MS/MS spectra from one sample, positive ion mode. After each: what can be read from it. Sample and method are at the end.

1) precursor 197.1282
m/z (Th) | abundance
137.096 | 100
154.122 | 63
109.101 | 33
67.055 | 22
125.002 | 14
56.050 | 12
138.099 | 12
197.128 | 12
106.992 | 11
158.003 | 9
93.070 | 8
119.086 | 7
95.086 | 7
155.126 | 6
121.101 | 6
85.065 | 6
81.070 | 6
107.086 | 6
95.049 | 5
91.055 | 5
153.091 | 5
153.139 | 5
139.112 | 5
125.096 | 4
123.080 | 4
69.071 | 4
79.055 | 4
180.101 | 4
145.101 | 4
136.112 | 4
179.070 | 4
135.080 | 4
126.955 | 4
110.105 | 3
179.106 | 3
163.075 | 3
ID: C10H17N2O2+; most likely C10H16N2O2 as [M+H]+. No structure assigned. RT = 2.6 min.
Peaks: 56.050 C3H6N+; 67.055 C5H7+; 69.071 C5H9+; 79.055 C6H7+; 81.070 C6H9+; 85.065 C5H9O+; 91.055 C7H7+; 93.070 C7H9+; 95.049 C6H7O+; 95.086 C7H11+; 107.086 C8H11+ (loss of C2H6N2O2); 109.101 C8H13+ (loss of C2H4N2O2); 119.086 C9H11+ (loss of CH6N2O2); 121.101 C9H13+ (loss of CH4N2O2); 123.080 C8H11O+ (loss of C2H6N2O); 125.096 C8H13O+ (loss of C2H4N2O); 137.096 C9H13O+ (loss of CH4N2O); 139.112 C9H15O+ (loss of CH2N2O); 153.091 C9H13O2+ (loss of CH4N2); 153.139 C9H17N2+ (loss of CO2); 154.122 C9H16NO+ (loss of HNCO); 197.128 C10H17N2O2+ precursor

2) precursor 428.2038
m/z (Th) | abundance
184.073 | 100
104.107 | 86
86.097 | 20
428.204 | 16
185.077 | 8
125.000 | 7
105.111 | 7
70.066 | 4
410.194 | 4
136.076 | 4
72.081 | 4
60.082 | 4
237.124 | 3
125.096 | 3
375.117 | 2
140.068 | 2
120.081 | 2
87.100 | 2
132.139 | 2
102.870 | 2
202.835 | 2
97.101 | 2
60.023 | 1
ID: Probably LPC 9:1;O2, C17H34NO9P, as [M+H]+. RT = 2.6 min.
Peaks: 70.066 C4H8N+; 72.081 C4H10N+; 86.097 C5H12N+; 104.107 C5H14NO+; 125.000 C2H6O4P+; 136.076 C8H10NO+; 184.073 C5H15NO4P+; 410.194 C17H33NO8P+ (loss of H2O); 428.204 C17H35NO9P+ precursor

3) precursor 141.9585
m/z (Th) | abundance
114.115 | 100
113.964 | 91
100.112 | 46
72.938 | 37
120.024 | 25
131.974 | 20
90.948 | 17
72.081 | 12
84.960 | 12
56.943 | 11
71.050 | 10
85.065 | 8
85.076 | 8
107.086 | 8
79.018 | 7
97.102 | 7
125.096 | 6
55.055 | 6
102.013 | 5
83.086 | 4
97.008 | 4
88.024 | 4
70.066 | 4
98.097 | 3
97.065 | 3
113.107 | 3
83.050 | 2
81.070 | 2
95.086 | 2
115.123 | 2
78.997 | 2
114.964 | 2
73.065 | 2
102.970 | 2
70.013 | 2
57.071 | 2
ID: Likely inorganic or metal-containing ion. RT = 2.6 min

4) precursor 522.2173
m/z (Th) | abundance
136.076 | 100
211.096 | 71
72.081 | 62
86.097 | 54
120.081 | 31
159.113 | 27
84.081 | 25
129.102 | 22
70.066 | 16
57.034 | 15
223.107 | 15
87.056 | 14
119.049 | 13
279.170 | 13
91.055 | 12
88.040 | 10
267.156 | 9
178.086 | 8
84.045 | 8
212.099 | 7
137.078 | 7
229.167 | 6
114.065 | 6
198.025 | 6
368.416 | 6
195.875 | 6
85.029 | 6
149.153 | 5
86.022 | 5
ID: Tentative composition C22H36NO13+. A better scan would help confirm this. RT = 2.6 min.
Peaks: 57.034 C3H5O+; 85.029 C4H5O2+; 91.055 C7H7+; 119.049 C8H7O+; 178.086 C10H12NO2+; 198.025 C4H8NO8+; 211.096 C11H15O4+

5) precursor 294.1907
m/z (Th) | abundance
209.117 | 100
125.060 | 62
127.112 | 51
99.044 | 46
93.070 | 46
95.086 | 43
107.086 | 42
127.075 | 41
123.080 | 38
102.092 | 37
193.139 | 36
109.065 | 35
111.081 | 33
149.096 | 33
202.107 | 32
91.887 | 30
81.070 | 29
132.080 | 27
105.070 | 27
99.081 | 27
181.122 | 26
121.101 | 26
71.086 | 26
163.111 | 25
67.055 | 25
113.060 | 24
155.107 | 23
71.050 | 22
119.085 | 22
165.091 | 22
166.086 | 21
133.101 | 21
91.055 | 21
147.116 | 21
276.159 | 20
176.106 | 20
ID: Tentative composition C13H28NO6+. RT = 2.6 min.
Peaks: 67.055 C5H7+; 71.050 C4H7O+; 71.086 C5H11+; 81.070 C6H9+; 91.055 C7H7+; 93.070 C7H9+; 95.086 C7H11+; 99.044 C5H7O2+; 99.081 C6H11O+; 105.070 C8H9+; 107.086 C8H11+; 109.065 C7H9O+; 111.081 C7H11O+; 113.060 C6H9O2+; 119.085 C9H11+; 121.101 C9H13+; 123.080 C8H11O+; 125.060 C7H9O2+; 127.075 C7H11O2+; 127.112 C8H15O+; 133.101 C10H13+; 147.116 C11H15+; 149.096 C10H13O+; 155.107 C9H15O2+; 163.111 C11H15O+; 165.091 C10H13O2+; 176.106 C11H14NO+; 181.122 C11H17O2+; 209.117 C12H17O3+ (loss of CH11NO3)

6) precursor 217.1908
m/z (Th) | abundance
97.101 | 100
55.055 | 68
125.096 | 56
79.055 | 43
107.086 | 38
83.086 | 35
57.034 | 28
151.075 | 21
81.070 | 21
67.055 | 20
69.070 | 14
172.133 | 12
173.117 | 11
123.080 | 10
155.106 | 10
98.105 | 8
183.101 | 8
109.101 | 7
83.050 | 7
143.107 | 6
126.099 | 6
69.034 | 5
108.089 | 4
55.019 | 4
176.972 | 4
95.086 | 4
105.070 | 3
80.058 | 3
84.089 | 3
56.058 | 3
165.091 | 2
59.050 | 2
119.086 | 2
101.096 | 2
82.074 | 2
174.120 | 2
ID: Tentative composition C11H25N2O2+. Another ion of the same compound would help confirm this. RT = 2.6 min.
Peaks: 55.055 C4H7+; 57.034 C3H5O+; 67.055 C5H7+; 69.034 C4H5O+; 69.070 C5H9+; 79.055 C6H7+; 81.070 C6H9+; 83.050 C5H7O+; 83.086 C6H11+; 97.101 C7H13+; 107.086 C8H11+; 109.101 C8H13+; 125.096 C8H13O+ (loss of C3H12N2O); 143.107 C8H15O2+ (loss of C3H10N2); 172.133 C9H18NO2+ (loss of C2H7N)

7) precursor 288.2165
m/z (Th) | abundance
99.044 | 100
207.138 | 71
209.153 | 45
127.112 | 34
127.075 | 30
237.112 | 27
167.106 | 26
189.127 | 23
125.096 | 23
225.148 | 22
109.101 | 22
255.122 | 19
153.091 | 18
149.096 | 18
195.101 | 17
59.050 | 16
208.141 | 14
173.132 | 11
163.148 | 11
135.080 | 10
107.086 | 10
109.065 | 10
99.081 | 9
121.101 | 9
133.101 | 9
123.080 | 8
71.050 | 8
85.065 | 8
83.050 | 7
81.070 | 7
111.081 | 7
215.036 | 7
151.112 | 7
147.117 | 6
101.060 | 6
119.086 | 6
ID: C15H30NO4+; most likely C15H26O4 as [M+NH4]+. No structure assigned. RT = 2.6 min.
Peaks: 59.050 C3H7O+; 71.050 C4H7O+; 81.070 C6H9+; 83.050 C5H7O+; 85.065 C5H9O+; 99.044 C5H7O2+; 99.081 C6H11O+; 101.060 C5H9O2+; 107.086 C8H11+; 109.065 C7H9O+; 109.101 C8H13+; 111.081 C7H11O+; 119.086 C9H11+; 121.101 C9H13+; 123.080 C8H11O+; 125.096 C8H13O+; 127.075 C7H11O2+; 127.112 C8H15O+; 133.101 C10H13+; 135.080 C9H11O+; 147.117 C11H15+; 149.096 C10H13O+; 151.112 C10H15O+; 153.091 C9H13O2+; 163.148 C12H19+; 173.132 C13H17+; 189.127 C13H17O+ (loss of C2H13NO3); 207.138 C13H19O2+ (loss of C2H11NO2); 209.153 C13H21O2+ (loss of C2H9NO2); 225.148 C13H21O3+ (loss of C2H9NO)

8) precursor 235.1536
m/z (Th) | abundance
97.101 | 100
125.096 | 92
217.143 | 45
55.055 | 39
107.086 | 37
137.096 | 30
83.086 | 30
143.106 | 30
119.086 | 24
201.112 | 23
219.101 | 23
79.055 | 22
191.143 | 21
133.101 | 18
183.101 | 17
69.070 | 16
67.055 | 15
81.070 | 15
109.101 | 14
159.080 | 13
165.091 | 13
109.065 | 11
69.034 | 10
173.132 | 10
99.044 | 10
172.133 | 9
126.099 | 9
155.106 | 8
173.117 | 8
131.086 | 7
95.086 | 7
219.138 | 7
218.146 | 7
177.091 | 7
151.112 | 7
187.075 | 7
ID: Tentatively the lipid MG 8:0;O (C11H22O5, [M+H]+). RT = 2.6 min.
Peaks: 55.055 C4H7+; 67.055 C5H7+; 69.034 C4H5O+; 69.070 C5H9+; 79.055 C6H7+; 81.070 C6H9+; 83.086 C6H11+; 95.086 C7H11+; 97.101 C7H13+; 99.044 C5H7O2+; 107.086 C8H11+; 109.065 C7H9O+; 109.101 C8H13+; 119.086 C9H11+; 125.096 C8H13O+; 131.086 C10H11+; 133.101 C10H13+; 137.096 C9H13O+ (loss of C2H10O4); 143.106 C8H15O2+ (loss of C3H8O3); 151.112 C10H15O+ (loss of CH8O4); 155.106 C9H15O2+ (loss of C2H8O3); 165.091 C10H13O2+ (loss of CH10O3); 173.117 C9H17O3+ (loss of C2H6O2); 183.101 C10H15O3+ (loss of CH8O2); 201.112 C10H17O4+ (loss of CH6O); 217.143 C11H21O4+ (loss of H2O)

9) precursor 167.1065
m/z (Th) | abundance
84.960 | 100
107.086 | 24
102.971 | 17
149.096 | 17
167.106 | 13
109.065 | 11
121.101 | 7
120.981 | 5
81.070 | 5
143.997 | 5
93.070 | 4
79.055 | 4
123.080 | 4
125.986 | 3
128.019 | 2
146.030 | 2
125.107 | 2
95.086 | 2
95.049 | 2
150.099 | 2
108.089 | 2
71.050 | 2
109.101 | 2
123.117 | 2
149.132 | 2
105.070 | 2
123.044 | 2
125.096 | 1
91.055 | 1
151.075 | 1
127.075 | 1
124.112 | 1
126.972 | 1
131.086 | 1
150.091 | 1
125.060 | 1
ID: C10H15O2+; most likely C10H14O2 as [M+H]+. No structure assigned. RT = 2.7 min

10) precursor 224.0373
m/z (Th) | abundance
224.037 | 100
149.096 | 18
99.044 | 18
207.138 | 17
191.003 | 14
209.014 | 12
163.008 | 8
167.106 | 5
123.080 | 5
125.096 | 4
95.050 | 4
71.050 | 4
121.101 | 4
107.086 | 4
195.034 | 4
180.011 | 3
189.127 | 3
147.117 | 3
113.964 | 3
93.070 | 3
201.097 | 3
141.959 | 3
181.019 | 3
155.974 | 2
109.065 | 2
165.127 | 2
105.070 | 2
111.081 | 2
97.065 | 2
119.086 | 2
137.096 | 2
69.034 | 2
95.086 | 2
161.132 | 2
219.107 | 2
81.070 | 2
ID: C10H10NO3S+; most likely C10H9NO3S as [M+H]+. No structure assigned. A better scan would help confirm this. RT = 2.7 min.
Peaks: 69.034 C4H5O+; 71.050 C4H7O+; 93.070 C7H9+; 95.050 C6H7O+; 99.044 C5H7O2+; 105.070 C8H9+; 109.065 C7H9O+; 113.964 C3NO2S+; 141.959 C4NO3S+ (loss of C6H10); 163.008 C8H5NOS+•; 180.011 C8H6NO2S+ (loss of C2H4O); 181.019 C8H7NO2S+•; 191.003 C9H5NO2S+•; 195.034 C9H9NO2S+•; 209.014 C9H7NO3S+•; 224.037 C10H10NO3S+ precursor

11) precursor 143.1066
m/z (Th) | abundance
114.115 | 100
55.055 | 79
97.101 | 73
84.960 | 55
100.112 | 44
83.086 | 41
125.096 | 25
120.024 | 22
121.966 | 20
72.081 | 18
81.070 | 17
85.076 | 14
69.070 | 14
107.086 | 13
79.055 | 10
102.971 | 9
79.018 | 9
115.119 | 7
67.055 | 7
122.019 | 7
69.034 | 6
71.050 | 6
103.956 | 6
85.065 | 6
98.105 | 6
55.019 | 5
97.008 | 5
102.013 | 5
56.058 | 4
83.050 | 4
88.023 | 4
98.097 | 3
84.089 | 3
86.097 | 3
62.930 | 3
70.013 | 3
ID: Ion formula C8H15O2+; adduct and structure open. May be an in-source fragment. RT = 2.7 min.
Peaks: 55.019 C3H3O+ (loss of C5H12O); 55.055 C4H7+ (loss of C4H8O2); 67.055 C5H7+ (loss of C3H8O2); 69.034 C4H5O+ (loss of C4H10O); 69.070 C5H9+ (loss of C3H6O2); 71.050 C4H7O+ (loss of C4H8O); 79.055 C6H7+ (loss of C2H8O2); 81.070 C6H9+ (loss of C2H6O2); 83.086 C6H11+ (loss of C2H4O2); 85.065 C5H9O+ (loss of C3H6O); 97.101 C7H13+ (loss of CH2O2); 107.086 C8H11+ (loss of 2 H2O); 125.096 C8H13O+ (loss of H2O)

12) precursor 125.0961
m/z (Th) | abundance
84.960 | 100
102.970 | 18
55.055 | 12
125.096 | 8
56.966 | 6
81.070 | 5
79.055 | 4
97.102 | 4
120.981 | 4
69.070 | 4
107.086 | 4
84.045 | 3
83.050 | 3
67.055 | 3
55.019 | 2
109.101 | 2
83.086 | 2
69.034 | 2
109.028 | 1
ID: C8H13O+; most likely C8H12O as [M+H]+. No structure assigned. Some main peaks are unassigned, so the spectrum may be mixed. RT = 2.7 min

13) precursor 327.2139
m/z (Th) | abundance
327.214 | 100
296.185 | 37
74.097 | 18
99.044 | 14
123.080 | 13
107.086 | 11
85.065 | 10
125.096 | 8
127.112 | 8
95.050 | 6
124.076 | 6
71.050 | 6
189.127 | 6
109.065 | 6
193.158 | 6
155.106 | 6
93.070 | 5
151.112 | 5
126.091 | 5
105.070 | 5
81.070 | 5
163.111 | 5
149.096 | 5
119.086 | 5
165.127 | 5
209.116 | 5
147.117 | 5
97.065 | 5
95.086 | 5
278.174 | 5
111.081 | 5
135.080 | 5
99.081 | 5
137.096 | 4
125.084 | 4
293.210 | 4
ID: Low-mass fragments fit 147.117 C11H15+, 127.112 C8H15O+, 126.091 C7H12NO+, 125.096 C8H13O+, 124.076 C7H10NO+, 123.080 C8H11O+, 119.086 C9H11+, 111.081 C7H11O+, 109.065 C7H9O+, 107.086 C8H11+, 105.070 C8H9+, 99.081 C6H11O+, 99.044 C5H7O2+, 97.065 C6H9O+, 95.086 C7H11+, 95.050 C6H7O+, 93.070 C7H9+, 85.065 C5H9O+. RT = 2.7 min

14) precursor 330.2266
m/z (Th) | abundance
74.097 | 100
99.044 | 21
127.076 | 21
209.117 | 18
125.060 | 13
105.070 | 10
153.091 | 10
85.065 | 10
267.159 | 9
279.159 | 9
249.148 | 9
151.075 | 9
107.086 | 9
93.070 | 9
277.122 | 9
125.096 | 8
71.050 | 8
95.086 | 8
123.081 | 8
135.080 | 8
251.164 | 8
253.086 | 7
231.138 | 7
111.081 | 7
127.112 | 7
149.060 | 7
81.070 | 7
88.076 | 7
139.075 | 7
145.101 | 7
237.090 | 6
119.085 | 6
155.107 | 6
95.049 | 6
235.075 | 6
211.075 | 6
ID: Ion formula C17H32NO5+; adduct and structure open. A better scan would help confirm this. RT = 2.7 min.
Peaks: 71.050 C4H7O+; 81.070 C6H9+; 85.065 C5H9O+; 93.070 C7H9+; 95.049 C6H7O+; 95.086 C7H11+; 99.044 C5H7O2+; 105.070 C8H9+; 107.086 C8H11+; 111.081 C7H11O+; 119.085 C9H11+; 123.081 C8H11O+; 125.060 C7H9O2+; 125.096 C8H13O+; 127.076 C7H11O2+; 127.112 C8H15O+; 135.080 C9H11O+; 139.075 C8H11O2+; 145.101 C11H13+; 149.060 C9H9O2+; 151.075 C9H11O2+; 153.091 C9H13O2+; 155.107 C9H15O2+; 231.138 C15H19O2+ (loss of C2H13NO3); 249.148 C15H21O3+ (loss of C2H11NO2); 251.164 C15H23O3+ (loss of C2H9NO2); 267.159 C15H23O4+ (loss of C2H9NO)

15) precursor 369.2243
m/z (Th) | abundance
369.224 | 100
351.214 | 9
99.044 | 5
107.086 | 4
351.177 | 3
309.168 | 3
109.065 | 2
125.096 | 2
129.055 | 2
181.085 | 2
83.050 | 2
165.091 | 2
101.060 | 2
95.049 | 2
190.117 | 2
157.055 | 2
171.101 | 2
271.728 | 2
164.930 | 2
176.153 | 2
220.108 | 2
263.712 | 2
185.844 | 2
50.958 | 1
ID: C18H34NaO6+; most likely C18H34O6 as [M+Na]+. No structure assigned. Likely class: Fatty Acyls. A better scan would help confirm this. RT = 2.7 min.
Structure candidates for C18H34O6 [M+Na]+, most likely first: 0.22 Sorbitan monolaurate, CCCCCCCCCCCC(=O)OCC(O)C1OCC(O)C1O; 0.78 other
Peaks: 83.050 C5H7O+; 95.049 C6H7O+; 99.044 C5H7O2+; 101.060 C5H9O2+; 107.086 C8H11+; 109.065 C7H9O+; 125.096 C8H13O+; 129.055 C6H9O3+; 165.091 C10H13O2+; 171.101 C9H15O3+; 181.085 C10H13O3+; 309.168 C15H26NaO5+ (loss of C3H8O); 351.214 C18H32NaO5+ (loss of H2O); 369.224 C18H34NaO6+ precursor

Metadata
Organism: Homo sapiens
Instrument: Q Exactive
Study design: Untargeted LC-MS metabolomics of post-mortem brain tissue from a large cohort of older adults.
Sample metadata: material: brain tissue
Title: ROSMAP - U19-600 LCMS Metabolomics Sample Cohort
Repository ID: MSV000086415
